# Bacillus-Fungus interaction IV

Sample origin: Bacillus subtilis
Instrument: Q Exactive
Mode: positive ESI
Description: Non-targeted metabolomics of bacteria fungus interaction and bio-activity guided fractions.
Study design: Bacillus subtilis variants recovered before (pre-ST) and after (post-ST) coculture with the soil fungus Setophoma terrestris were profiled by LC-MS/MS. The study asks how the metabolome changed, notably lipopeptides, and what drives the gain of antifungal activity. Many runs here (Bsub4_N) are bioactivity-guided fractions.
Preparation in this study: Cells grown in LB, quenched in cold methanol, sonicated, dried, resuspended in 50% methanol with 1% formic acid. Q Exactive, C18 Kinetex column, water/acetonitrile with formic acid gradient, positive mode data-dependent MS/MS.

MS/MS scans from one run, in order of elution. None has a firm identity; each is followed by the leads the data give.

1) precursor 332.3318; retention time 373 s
{332.3318 -- 999 [C23H42N+ precursor], 240.2689 -- 237 [C16H34N+], 149.0602 -- 18, 136.1123 -- 11, 122.0813 -- 11, 91.0544 -- 407 [C7H7+]}
Assignment: [M]+ of C23H42N; a weak lead is Benzyl-dimethyl-tetradecylammonium, CCCCCCCCCCCCCC[N+](C)(C)Cc1ccccc1 or something close to it. Class: Benzene and substituted derivatives. Estimated probability 0.60.
Candidates, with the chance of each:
  Benzyl-dimethyl-tetradecylammonium, CCCCCCCCCCCCCC[N+](C)(C)Cc1ccccc1 as [M]+ 0.60
  Piptamine(antibiotic), CCCCCCCCCCCCCCCN(C)Cc1ccccc1 as [M+H]+ 0.04
  N-benzylhexadecan-1-amine, CCCCCCCCCCCCCCCCNCc1ccccc1 as [M+H]+ 0.04
  something else 0.32

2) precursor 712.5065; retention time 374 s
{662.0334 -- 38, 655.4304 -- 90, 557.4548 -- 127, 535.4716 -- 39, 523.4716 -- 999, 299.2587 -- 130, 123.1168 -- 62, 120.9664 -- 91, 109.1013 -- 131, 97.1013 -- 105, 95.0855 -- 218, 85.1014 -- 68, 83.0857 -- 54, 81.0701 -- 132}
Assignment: Low-mass fragments fit 123.1168 C9H15+, 109.1013 C8H13+, 97.1013 C7H13+, 95.0855 C7H11+, 85.1014 C6H13+, 83.0857 C6H11+, 81.0701 C6H9+. Candidate ion formulas, none certain: C45H66N3O4+, score 0.09. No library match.

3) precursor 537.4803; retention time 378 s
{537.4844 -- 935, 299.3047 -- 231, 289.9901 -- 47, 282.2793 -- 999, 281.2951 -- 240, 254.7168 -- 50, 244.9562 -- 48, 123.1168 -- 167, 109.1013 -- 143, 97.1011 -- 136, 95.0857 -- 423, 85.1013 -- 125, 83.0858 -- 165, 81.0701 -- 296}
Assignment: Low-mass fragments fit 123.1168 C9H15+, 109.1013 C8H13+, 97.1011 C7H13+, 95.0857 C7H11+, 85.1013 C6H13+, 83.0858 C6H11+, 81.0701 C6H9+. Candidate ion formulas, none certain: C36H61N2O+, score 0.34. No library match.

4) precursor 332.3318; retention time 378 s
{332.3318 -- 999 [C23H42N+ precursor], 240.2689 -- 226 [C16H34N+], 149.0597 -- 21, 136.1121 -- 13, 122.0813 -- 10, 91.0544 -- 376 [C7H7+]}
Assignment: [M]+ of C23H42N; a weak lead is Benzyl-dimethyl-tetradecylammonium, CCCCCCCCCCCCCC[N+](C)(C)Cc1ccccc1 or something close to it. Class: Benzene and substituted derivatives. Estimated probability 0.60.
Candidates, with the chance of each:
  Benzyl-dimethyl-tetradecylammonium, CCCCCCCCCCCCCC[N+](C)(C)Cc1ccccc1 as [M]+ 0.60
  Piptamine(antibiotic), CCCCCCCCCCCCCCCN(C)Cc1ccccc1 as [M+H]+ 0.05
  N-benzylhexadecan-1-amine, CCCCCCCCCCCCCCCCNCc1ccccc1 as [M+H]+ 0.03
  something else 0.32

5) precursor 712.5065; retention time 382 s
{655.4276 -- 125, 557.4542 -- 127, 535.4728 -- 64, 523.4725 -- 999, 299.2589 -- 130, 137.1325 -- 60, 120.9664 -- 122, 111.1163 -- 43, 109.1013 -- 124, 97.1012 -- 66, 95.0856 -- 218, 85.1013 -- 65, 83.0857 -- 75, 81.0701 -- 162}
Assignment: Low-mass fragments fit 137.1325 C10H17+, 109.1013 C8H13+, 97.1012 C7H13+, 95.0856 C7H11+, 85.1013 C6H13+, 83.0857 C6H11+, 81.0701 C6H9+. Candidate ion formulas, none certain: C45H66N3O4+, score 0.22. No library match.

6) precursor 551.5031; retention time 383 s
{551.5056 -- 999 [C35H67O4+ precursor], 299.3053 -- 75, 296.2582 -- 187, 295.2750 -- 71, 282.2802 -- 205, 137.1330 -- 75 [C10H17+], 123.1173 -- 177 [C9H15+], 111.1168 -- 114 [C8H15+], 109.1014 -- 296 [C8H13+], 97.1013 -- 184 [C7H13+], 95.0856 -- 537 [C7H11+], 85.1014 -- 240 [C6H13+], 83.0857 -- 294 [C6H11+], 81.0701 -- 342 [C6H9+]}
Assignment: Ion formula probably C35H67O4+.

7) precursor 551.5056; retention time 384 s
{551.5052 -- 999 [C35H67O4+ precursor], 296.2912 -- 87, 296.2603 -- 320, 295.2748 -- 192, 282.2780 -- 277, 281.2956 -- 117, 123.1168 -- 122 [C9H15+], 111.1169 -- 98 [C8H15+], 109.1012 -- 326 [C8H13+], 97.1014 -- 168 [C7H13+], 95.0857 -- 398 [C7H11+], 85.1013 -- 116 [C6H13+], 83.0857 -- 117 [C6H11+], 81.0701 -- 307 [C6H9+]}
Assignment: Ion formula probably C35H67O4+. Estimated probability 0.52.

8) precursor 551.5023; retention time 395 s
{551.5043 -- 999 [C35H67O4+ precursor], 151.1491 -- 61 [C11H19+], 123.1169 -- 160 [C9H15+], 111.1170 -- 58 [C8H15+], 109.1013 -- 211 [C8H13+], 97.1014 -- 149 [C7H13+], 95.0856 -- 496 [C7H11+], 85.1012 -- 124 [C6H13+], 83.0856 -- 146 [C6H11+], 81.0701 -- 338 [C6H9+]}
Assignment: Ion formula probably C35H67O4+. Class: Glycerolipids. Estimated probability 0.70.

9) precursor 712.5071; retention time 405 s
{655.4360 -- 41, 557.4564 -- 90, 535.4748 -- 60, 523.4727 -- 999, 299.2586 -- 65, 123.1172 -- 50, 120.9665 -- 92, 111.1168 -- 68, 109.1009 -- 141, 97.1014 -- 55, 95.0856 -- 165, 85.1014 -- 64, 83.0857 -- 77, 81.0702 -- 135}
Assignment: Low-mass fragments fit 111.1168 C8H15+, 109.1009 C8H13+, 97.1014 C7H13+, 95.0856 C7H11+, 85.1014 C6H13+, 83.0857 C6H11+, 81.0702 C6H9+. No confident formula. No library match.

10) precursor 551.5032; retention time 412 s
{551.5044 -- 999 [C35H67O4+ precursor], 304.9877 -- 61, 146.1065 -- 51, 137.1325 -- 104 [C10H17+], 125.1324 -- 48 [C9H17+], 123.1171 -- 204 [C9H15+], 111.1169 -- 123 [C8H15+], 109.1013 -- 281 [C8H13+], 97.1012 -- 151 [C7H13+], 95.0856 -- 501 [C7H11+], 85.1014 -- 186 [C6H13+], 83.0858 -- 256 [C6H11+], 81.0701 -- 372 [C6H9+]}
Assignment: Ion formula probably C35H67O4+. Estimated probability 0.70.

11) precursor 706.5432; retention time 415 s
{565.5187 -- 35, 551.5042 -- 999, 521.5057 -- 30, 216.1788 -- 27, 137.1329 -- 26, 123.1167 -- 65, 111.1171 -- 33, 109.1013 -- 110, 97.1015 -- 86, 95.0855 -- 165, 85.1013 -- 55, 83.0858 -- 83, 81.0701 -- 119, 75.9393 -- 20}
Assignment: Low-mass fragments fit 123.1167 C9H15+, 109.1013 C8H13+, 97.1015 C7H13+, 95.0855 C7H11+, 85.1013 C6H13+, 83.0858 C6H11+, 81.0701 C6H9+. Candidate ion formulas, none certain: C45H72NO5+, score 0.20. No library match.

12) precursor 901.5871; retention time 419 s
{901.5862 -- 999 [C46H86NaO15+ precursor], 659.3632 -- 155 [C31H56NaO13+], 645.3443 -- 201 [C30H54NaO13+], 358.4127 -- 54, 333.2325 -- 62, 307.2035 -- 62, 124.1542 -- 51, 110.9720 -- 44, 108.0829 -- 55}
Assignment: Ion formula probably C46H86NaO15+. Estimated probability 0.65.

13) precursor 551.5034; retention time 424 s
{551.5049 -- 999 [C35H67O4+ precursor], 375.3891 -- 72, 137.1326 -- 117 [C10H17+], 123.1170 -- 116 [C9H15+], 120.8338 -- 65, 111.1168 -- 95 [C8H15+], 109.1012 -- 255 [C8H13+], 97.1016 -- 139 [C7H13+], 95.0857 -- 464 [C7H11+], 85.1013 -- 85 [C6H13+], 83.0858 -- 208 [C6H11+], 81.0700 -- 371 [C6H9+]}
Assignment: Ion formula probably C35H67O4+. Class: Glycerolipids. Estimated probability 0.70.

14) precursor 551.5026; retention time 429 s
{551.5035 -- 999 [C35H67O4+ precursor], 471.7237 -- 50, 137.1324 -- 87 [C10H17+], 123.1171 -- 221 [C9H15+], 111.1169 -- 83 [C8H15+], 109.1011 -- 269 [C8H13+], 97.1013 -- 271 [C7H13+], 95.0857 -- 404 [C7H11+], 85.1015 -- 148 [C6H13+], 83.0858 -- 250 [C6H11+], 81.0701 -- 312 [C6H9+]}
Assignment: Ion formula probably C35H67O4+. Class: Glycerolipids. Estimated probability 0.70.

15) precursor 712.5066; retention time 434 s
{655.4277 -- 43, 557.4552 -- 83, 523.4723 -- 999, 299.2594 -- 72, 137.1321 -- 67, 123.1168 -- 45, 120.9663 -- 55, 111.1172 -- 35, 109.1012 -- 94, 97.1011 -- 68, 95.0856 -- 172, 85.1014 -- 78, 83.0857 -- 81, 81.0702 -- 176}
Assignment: Low-mass fragments fit 137.1321 C10H17+, 109.1012 C8H13+, 97.1011 C7H13+, 95.0856 C7H11+, 85.1014 C6H13+, 83.0857 C6H11+, 81.0702 C6H9+. Candidate ion formulas, none certain: C45H66N3O4+, score 0.12. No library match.
